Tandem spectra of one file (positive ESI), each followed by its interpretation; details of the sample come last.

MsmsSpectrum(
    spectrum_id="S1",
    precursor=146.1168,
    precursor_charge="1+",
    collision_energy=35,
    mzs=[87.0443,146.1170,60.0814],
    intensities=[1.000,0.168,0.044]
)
Tentatively Acetylcholine, CC(=O)OCC[N+](C)(C)C (C7H16NO2, [M]+). RT 0.5 min.
Chance of each structure for C7H16NO2 [M]+: Acetylcholine, CC(=O)OCC[N+](C)(C)C: 67% | other: 33%
Peak assignments: 60.0814: C3H10N+ (C4H6O2 lost) | 87.0443: C4H7O2+ (C3H9N lost) | 146.1170: C7H16NO2+ precursor

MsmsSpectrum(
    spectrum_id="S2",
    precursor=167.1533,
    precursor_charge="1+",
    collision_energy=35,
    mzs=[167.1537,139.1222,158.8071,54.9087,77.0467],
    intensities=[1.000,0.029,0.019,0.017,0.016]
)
Composition C10H19N2+; not identified further. This scan alone may not settle the call. RT 0.7 min.

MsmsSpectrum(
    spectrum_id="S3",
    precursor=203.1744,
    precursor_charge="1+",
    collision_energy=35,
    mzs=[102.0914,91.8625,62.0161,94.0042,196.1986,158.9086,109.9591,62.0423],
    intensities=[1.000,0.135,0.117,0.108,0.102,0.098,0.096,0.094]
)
Ion formula probably C10H23N2O2+. This scan alone may not settle the call. RT 0.7 min.
Peak assignments: 102.0914: C5H12NO+

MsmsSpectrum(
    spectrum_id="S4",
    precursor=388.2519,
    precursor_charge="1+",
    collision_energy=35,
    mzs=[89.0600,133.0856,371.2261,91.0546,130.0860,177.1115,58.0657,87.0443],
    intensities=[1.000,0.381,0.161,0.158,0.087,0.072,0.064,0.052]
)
[M+NH4]+ of C16H34O9; probably Octaethylene glycol, OCCOCCOCCOCCOCCOCCOCCOCCO or a near isomer. Likely class: Organooxygen compounds. RT 0.9 min.
Chance of each structure for C16H34O9 [M+NH4]+: Octaethylene glycol, OCCOCCOCCOCCOCCOCCOCCOCCO: 44% | other: 56%
Peak assignments: 87.0443: C4H7O2+ | 89.0600: C4H9O2+ | 91.0546: C7H7+ | 133.0856: C6H13O3+ | 177.1115: C8H17O4+

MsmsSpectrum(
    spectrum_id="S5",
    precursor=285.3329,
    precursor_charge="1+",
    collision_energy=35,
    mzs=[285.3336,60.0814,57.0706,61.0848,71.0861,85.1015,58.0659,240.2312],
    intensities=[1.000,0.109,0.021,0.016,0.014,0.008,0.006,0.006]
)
C19H42N+; most likely C19H42N as [M]+. No structure assigned. What was isolated is the M+1 isotope of that ion. RT 1.1 min.

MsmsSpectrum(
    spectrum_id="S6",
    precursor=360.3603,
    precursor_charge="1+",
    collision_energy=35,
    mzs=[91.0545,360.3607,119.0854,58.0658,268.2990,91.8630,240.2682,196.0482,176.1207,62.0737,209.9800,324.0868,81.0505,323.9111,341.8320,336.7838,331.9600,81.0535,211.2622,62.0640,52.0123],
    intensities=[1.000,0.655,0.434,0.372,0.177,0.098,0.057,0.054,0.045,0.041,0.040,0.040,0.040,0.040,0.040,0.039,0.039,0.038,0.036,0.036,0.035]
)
No formula scored well. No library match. RT 1.2 min.

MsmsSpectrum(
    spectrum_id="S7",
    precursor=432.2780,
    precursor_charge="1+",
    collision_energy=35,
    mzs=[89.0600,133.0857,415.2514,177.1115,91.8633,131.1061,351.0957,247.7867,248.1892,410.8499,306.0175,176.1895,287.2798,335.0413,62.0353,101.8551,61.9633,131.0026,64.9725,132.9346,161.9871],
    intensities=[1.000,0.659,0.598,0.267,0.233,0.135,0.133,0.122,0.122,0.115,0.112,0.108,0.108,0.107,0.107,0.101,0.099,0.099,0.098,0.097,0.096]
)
Ion formula probably C18H42NO10+. The call may need more than this one scan. RT 1.2 min.
Chance of each structure for C18H38O10 [M+NH4]+: Nonaethylene glycol, OCCOCCOCCOCCOCCOCCOCCOCCOCCO: 48% | other: 52%
Peak assignments: 89.0600: C4H9O2+ | 131.1061: C7H15O2+ | 133.0857: C6H13O3+ | 177.1115: C8H17O4+

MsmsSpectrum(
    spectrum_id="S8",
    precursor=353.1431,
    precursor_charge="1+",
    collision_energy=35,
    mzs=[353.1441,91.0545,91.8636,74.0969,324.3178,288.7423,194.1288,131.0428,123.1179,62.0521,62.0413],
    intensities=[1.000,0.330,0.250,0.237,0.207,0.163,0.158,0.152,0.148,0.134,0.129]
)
Ion formula probably C25H22P+. This scan alone may not settle the call. RT 1.3 min.

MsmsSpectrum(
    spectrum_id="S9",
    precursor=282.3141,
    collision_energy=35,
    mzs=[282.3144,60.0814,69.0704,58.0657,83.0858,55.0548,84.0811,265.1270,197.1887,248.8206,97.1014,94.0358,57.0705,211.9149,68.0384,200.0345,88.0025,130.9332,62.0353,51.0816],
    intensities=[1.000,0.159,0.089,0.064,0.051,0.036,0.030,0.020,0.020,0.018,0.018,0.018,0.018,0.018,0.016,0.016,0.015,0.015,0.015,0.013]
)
C19H40N+; most likely C19H40N as [M]+. No structure assigned. Likely class: Organonitrogen compounds. RT 1.3 min.
Chance of each structure for C19H40N [M]+: [(Z)-hexadec-9-enyl]-trimethylazanium, CCCCCCC=CCCCCCCCC[N+](C)(C)C: 30% | other: 70%
Peak assignments: 55.0548: C4H7+ | 57.0705: C4H9+ | 58.0657: C3H8N+ | 60.0814: C3H10N+ | 69.0704: C5H9+ | 83.0858: C6H11+ | 84.0811: C5H10N+ | 97.1014: C7H13+ | 282.3144: C19H40N+ precursor

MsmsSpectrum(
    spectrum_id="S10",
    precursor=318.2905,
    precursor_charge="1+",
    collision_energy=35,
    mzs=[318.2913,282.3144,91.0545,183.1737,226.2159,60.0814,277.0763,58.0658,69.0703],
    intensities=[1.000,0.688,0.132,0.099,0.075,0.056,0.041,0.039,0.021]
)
Mass differences fit HCl to 282.3144. No formula scored well. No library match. RT 1.4 min.

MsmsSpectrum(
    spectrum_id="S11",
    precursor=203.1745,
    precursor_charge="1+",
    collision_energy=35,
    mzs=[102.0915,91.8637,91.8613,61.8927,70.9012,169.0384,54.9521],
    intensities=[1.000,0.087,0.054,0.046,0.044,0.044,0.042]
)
Ion formula probably C10H23N2O2+. RT 1.5 min.
Peak assignments: 102.0915: C5H12NO+

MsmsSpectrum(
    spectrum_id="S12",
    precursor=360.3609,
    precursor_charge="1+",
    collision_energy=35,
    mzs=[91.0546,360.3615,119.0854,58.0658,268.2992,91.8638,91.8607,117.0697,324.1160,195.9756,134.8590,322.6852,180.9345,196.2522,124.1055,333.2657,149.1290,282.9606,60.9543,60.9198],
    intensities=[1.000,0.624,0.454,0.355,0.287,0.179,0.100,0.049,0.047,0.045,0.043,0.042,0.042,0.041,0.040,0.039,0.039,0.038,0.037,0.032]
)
No formula scored well. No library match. RT 1.6 min.

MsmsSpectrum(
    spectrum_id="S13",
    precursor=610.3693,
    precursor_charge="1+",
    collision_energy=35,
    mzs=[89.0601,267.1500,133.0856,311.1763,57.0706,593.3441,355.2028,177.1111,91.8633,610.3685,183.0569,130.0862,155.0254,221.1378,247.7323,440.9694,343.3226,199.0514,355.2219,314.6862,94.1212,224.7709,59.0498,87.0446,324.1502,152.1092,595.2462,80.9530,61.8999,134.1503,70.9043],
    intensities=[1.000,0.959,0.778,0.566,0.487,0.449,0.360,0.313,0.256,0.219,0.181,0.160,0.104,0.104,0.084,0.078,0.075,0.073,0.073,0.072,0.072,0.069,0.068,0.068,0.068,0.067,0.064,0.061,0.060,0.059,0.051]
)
Mass differences fit NH3 to 593.3441. No formula scored well. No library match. RT 1.6 min.

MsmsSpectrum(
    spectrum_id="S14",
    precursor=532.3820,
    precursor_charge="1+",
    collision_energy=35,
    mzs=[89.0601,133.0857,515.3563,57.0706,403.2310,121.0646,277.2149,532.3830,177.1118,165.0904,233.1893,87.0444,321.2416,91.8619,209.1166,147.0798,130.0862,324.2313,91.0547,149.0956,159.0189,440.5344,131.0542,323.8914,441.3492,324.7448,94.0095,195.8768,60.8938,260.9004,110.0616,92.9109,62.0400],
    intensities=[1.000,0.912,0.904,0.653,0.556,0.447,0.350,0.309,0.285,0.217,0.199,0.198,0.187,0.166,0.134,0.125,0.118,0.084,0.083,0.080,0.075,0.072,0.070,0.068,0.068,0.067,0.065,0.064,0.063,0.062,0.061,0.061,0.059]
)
[M+NH4]+ of C28H50O8; a weak lead is CC(C)(C)CC(C)(C)c1ccc(OCCOCCOCCOCCOCCOCCOCCO)cc1 or something close to it. Likely class: Benzene and substituted derivatives. RT 1.6 min.
Chance of each structure for C28H50O8 [M+NH4]+: CC(C)(C)CC(C)(C)c1ccc(OCCOCCOCCOCCOCCOCCOCCO)cc1: 43% | other: 57%
Peak assignments: 57.0706: C4H9+ | 87.0444: C4H7O2+ | 91.0547: C7H7+ | 121.0646: C8H9O+ | 147.0798: C10H11O+ | 149.0956: C10H13O+ | 165.0904: C10H13O2+ | 209.1166: C12H17O3+ | 233.1893: C16H25O+ | 515.3563: C28H51O8+ (NH3 lost) | 532.3830: C28H54NO8+ precursor

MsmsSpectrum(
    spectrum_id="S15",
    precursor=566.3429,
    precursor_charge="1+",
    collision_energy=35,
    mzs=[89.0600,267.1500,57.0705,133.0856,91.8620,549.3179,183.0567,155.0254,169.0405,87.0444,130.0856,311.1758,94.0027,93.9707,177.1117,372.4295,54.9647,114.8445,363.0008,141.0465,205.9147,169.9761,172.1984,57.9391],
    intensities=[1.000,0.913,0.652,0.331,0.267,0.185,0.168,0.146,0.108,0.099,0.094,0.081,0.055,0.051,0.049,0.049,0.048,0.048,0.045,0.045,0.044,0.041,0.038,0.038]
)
Mass differences fit NH3 to 549.3179. No formula scored well. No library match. RT 1.6 min.

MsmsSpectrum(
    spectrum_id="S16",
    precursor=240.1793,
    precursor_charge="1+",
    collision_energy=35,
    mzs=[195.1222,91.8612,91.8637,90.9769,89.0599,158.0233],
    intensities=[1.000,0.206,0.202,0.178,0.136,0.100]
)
Mass differences fit C2H7N to 195.1222. No formula scored well. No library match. RT 1.7 min.

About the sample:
MS platform: Thermo Q Exactive Orbitrap
Run type: blank
Method: HILIC, positive ion mode
Project: Metabolomic analysis of Axon Regeneration in Xenopus laevis Tectum
